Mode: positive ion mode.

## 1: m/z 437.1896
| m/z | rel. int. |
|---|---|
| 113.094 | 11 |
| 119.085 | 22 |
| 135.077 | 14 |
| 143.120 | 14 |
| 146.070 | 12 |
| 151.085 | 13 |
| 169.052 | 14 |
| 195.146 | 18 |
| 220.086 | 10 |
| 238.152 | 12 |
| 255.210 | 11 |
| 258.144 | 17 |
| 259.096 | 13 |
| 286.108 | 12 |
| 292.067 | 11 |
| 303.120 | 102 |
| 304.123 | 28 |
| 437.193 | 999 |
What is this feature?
C24H30NaO6+; most likely C24H30O6 as [M+Na]+. No structure assigned. This scan alone may not settle the call. RT 562 s.
Possible structures for C24H30O6 [M+Na]+ (probability): Dimethyldibenzylidene sorbitol, Cc1ccc(C2OC3COC(c4ccc(C)c(C)c4)OC3C(C(O)CO)O2)cc1C 0.19; CCc1ccc(C2OC3COC(c4ccc(CC)cc4)OC3C(C(O)CO)O2)cc1 0.04; Cc1ccc(C2OC3COC(c4ccc(C)cc4C)OC3C(C(O)CO)O2)c(C)c1 0.04; Cc1ccc(C2OCC(C3OC(c4ccc(C)c(C)c4)OC3C(O)CO)O2)cc1C 0.03; none of these 0.70

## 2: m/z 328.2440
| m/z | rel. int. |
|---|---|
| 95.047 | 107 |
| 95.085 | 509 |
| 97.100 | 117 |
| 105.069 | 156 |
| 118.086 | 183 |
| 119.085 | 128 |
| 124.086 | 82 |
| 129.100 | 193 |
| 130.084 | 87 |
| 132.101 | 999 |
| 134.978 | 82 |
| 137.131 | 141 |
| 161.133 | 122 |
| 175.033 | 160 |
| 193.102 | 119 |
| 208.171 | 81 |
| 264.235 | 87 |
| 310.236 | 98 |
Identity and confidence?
Ion formula probably C18H34NO4+. This scan alone may not settle the call. RT 559 s.

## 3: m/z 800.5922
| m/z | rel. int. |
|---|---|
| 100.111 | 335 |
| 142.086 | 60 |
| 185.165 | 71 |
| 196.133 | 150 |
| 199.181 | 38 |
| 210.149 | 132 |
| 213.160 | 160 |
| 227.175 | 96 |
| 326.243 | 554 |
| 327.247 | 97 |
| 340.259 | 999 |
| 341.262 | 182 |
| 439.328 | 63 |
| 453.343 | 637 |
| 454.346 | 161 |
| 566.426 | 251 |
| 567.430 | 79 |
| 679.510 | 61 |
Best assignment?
C44H78N7O6+; most likely C44H77N7O6 as [M+H]+. No structure assigned. RT 524 s.
Possible structures for C44H77N7O6 [M+H]+ (probability): Rhabdopeptide 5, CNC(CC(C)C)C(=O)N(C)C(C(=O)NC(C(=O)N(C)C(C(=O)N(C)C(C(=O)N(C)C(C(=O)NCCc1ccccc1)C(C)C)C(C)C)C(C)C)C(C)C)C(C)C 0.15; CNC(CC(C)C)C(=O)NC(C(=O)N(C)C(C(=O)N(C)C(C(=O)N(C)C(C(=O)N(C)C(C(=O)NCCc1ccccc1)C(C)C)C(C)C)C(C)C)C(C)C)C(C)C 0.05; CC(C)C(NC(=O)C(C(C)C)N(C)C)C(=O)N(C)C(C(=O)N(C)C(C(=O)N(C)C(C(=O)N(C)C(C(=O)NCCc1ccccc1)C(C)C)C(C)C)C(C)C)C(C)C (in silico) 0.05; none of these 0.75

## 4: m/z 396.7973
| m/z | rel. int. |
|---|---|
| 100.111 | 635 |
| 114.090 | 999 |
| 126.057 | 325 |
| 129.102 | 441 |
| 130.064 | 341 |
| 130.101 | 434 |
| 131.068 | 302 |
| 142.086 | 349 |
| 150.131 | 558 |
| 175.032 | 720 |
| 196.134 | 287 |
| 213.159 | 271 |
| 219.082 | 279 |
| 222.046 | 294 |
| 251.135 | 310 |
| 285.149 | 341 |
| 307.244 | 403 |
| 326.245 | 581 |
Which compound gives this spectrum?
By mass alone: 100.111 C6H14N+. RT 561 s.

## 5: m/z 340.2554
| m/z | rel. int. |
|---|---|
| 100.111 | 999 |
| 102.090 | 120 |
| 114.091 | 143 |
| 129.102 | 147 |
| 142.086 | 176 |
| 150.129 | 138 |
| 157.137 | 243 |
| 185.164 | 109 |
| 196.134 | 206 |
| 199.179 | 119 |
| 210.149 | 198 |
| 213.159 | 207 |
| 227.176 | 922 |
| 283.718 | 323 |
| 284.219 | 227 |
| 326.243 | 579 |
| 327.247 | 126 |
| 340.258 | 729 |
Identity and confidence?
Formula candidates: C18H34N3O3+ (score 0.18, explains 83%). By mass alone: 150.129 C10H16N+, 100.111 C6H14N+. RT 525 s.

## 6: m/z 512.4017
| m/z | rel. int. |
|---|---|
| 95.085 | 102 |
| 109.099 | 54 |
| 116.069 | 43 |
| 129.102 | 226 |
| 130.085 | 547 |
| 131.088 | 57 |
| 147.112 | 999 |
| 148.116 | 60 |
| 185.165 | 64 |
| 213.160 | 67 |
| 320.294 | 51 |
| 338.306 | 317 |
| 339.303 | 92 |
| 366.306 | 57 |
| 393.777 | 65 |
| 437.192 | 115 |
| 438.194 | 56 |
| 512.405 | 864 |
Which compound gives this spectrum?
C28H54N3O5+; most likely C28H53N3O5 as [M+H]+. No structure assigned. RT 551 s.

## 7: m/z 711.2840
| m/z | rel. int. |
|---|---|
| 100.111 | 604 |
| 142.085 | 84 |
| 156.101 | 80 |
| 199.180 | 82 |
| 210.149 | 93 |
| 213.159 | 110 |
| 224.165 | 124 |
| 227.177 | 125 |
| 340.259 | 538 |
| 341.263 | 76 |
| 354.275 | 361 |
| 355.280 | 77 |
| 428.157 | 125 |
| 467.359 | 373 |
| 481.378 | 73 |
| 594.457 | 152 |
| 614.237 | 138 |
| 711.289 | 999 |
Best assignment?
Ion formula probably C39H40N6NaO6+. This scan alone may not settle the call. RT 527 s.

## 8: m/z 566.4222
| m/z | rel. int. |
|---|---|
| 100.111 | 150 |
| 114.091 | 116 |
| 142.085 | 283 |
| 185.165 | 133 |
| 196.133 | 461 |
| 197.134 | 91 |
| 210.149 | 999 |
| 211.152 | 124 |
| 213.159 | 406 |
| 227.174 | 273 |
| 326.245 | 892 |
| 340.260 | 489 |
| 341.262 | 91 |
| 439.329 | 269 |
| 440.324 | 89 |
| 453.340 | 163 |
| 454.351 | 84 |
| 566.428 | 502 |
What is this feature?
Ion formula probably C30H56N5O5+. RT 527 s.

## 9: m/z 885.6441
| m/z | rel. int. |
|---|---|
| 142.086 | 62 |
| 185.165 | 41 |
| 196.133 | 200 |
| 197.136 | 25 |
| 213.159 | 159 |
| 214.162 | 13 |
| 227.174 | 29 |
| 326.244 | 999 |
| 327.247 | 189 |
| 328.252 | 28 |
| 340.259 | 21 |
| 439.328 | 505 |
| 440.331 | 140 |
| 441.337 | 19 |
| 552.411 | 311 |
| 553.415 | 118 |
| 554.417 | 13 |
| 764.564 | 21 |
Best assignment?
C48H85N8O7+; most likely C48H84N8O7 as [M+H]+. No structure assigned. RT 522 s.
Possible structures for C48H84N8O7 [M+H]+ (probability): CNC(C(=O)NC(C(=O)N(C)C(C(=O)N(C)C(C(=O)NC(C(=O)N(C)C(C(=O)N(C)C(C(=O)NCCc1ccccc1)C(C)C)C(C)C)C(C)C)C(C)C)C(C)C)C(C)C)C(C)C 0.19; CNC(C(=O)NC(C(=O)N(C)C(C(=O)N(C)C(C(=O)N(C)C(C(=O)NC(C(=O)N(C)C(C(=O)NCCc1ccccc1)C(C)C)C(C)C)C(C)C)C(C)C)C(C)C)C(C)C)C(C)C (in silico) 0.16; none of these 0.65

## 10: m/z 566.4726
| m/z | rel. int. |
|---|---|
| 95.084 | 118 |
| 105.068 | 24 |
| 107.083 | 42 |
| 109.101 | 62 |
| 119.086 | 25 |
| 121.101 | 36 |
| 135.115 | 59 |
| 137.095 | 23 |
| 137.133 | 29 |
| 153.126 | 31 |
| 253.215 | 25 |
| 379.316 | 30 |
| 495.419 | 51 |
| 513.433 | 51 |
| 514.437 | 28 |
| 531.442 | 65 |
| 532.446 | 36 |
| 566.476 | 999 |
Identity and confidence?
Ion formula probably C34H64NO5+. RT 566 s.

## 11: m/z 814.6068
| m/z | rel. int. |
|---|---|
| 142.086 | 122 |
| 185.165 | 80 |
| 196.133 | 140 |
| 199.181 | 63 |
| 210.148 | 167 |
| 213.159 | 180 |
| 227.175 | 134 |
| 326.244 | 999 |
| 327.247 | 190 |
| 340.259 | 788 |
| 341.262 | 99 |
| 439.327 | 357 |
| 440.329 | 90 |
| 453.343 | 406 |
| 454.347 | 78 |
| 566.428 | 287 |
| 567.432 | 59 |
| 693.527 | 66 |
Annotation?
Ion formula probably C45H80N7O6+. RT 549 s.

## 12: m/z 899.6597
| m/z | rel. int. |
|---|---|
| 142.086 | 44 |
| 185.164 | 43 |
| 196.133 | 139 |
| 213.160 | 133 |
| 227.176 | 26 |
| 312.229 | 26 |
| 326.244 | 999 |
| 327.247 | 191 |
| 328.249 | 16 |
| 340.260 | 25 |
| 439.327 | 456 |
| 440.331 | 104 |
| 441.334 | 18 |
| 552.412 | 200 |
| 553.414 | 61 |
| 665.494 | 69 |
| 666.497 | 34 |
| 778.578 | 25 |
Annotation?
[M+H]+ of C49H86N8O7; a weak lead is CNC(C(=O)NC(C(=O)N(C)C(C(=O)N(C)C(C(=O)N(C)C(C(=O)N(C)C(C(=O)N(C)C(C(=O)NCCc1ccccc1)C(C)C)C(C)C)C(C)C)C(C)C)C(C)C)C(C)C)C(C)C or something close to it. RT 547 s.
Possible structures for C49H86N8O7 [M+H]+ (probability): CNC(C(=O)NC(C(=O)N(C)C(C(=O)N(C)C(C(=O)N(C)C(C(=O)N(C)C(C(=O)N(C)C(C(=O)NCCc1ccccc1)C(C)C)C(C)C)C(C)C)C(C)C)C(C)C)C(C)C)C(C)C 0.64; none of these 0.36

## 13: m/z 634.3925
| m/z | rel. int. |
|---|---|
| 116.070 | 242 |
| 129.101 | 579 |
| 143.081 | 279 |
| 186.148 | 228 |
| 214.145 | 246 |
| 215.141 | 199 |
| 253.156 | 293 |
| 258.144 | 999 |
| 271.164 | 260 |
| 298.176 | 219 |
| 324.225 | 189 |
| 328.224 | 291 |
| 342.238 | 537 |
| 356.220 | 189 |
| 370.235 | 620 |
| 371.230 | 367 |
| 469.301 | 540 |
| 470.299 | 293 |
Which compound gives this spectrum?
By mass alone: 116.070 C5H10NO2+. RT 522 s.

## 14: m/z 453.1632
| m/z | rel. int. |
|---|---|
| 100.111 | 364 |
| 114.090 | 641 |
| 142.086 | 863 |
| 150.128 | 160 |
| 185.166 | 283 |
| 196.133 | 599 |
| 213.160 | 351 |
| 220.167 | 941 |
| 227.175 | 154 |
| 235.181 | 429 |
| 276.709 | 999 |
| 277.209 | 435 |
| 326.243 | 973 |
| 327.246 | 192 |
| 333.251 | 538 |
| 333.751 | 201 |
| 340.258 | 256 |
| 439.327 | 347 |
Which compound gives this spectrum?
By mass alone: 150.128 C10H16N+, 100.111 C6H14N+. RT 549 s.

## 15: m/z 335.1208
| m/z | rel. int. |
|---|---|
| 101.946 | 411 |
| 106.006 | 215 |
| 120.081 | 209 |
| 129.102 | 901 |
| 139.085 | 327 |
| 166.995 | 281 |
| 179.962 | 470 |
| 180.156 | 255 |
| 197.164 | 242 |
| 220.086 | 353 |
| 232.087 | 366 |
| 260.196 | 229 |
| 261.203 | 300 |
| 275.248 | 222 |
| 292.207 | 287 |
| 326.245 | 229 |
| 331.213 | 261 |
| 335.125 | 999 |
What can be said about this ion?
Ion formula probably C16H19N2O6+. This scan alone may not settle the call. Some main peaks are unassigned, so the spectrum may be mixed. RT 555 s.

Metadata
Organism or sample type: Photorhabdus or Xenorhabdus
Instrument: impact
Preparation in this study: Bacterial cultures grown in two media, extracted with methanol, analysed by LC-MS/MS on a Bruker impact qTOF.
Method: Bruker impact qTOF LC-MS/MS
Extract: methanol
Material: bacterial culture extract
Study: PhotoXeno Thai screen
